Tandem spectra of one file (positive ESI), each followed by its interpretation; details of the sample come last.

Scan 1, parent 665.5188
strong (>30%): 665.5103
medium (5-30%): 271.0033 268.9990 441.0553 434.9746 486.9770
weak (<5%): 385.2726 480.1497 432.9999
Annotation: Best ion formula, uncertain: C43H69O5+. tR 13.7 min.

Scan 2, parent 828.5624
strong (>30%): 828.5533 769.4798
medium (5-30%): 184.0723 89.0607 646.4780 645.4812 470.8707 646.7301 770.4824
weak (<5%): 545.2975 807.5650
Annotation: Best ion formula, uncertain: C48H79NO8P+. tR 13.6 min.
Peak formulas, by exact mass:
828.5533 = C48H79NO8P+ (precursor)
769.4798 = C45H70O8P+ (C3H9N lost)
184.0723 = C5H15NO4P+

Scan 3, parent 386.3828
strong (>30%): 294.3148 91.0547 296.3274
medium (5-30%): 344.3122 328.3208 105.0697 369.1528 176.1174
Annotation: Best ion formula, uncertain: C27H48N+. tR 13.5 min.
Peak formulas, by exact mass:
294.3148 = C20H40N+ (C7H8 lost)
105.0697 = C8H9+
91.0547 = C7H7+
Candidates, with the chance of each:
benzyl-dimethyl-[(Z)-octadec-9-enyl]azanium, CCCCCCCCC=CCCCCCCCC[N+](C)(C)Cc1ccccc1 as [M]+ (0.46)
N-benzylicos-11-en-1-amine, CCCCCCCCC=CCCCCCCCCCCNCc1ccccc1 as [M+H]+ (0.05)
other (0.49)

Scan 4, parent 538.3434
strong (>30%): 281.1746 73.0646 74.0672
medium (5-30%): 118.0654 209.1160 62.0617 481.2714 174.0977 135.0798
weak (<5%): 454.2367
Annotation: Ion C29H48NO8+, likely [M+NH4]+ of C29H44O8; structure open. A better scan would help confirm this. tR 13.4 min.
Peak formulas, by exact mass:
281.1746 = C16H25O4+
209.1160 = C12H17O3+
135.0798 = C9H11O+
73.0646 = C4H9O+
Candidates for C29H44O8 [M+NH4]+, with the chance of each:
COCC(C)OCC(O)COc1ccc(C(C)(C)c2ccc(OCC(O)COC(C)COC)cc2)cc1 (in silico) (0.18)
other (0.82)

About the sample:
Instrument: 6560 Q-TOF LC/MS
Study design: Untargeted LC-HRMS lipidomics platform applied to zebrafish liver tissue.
Run type: pooled QC
Title: Lipidomics of zebrafish liver tissues
Accession: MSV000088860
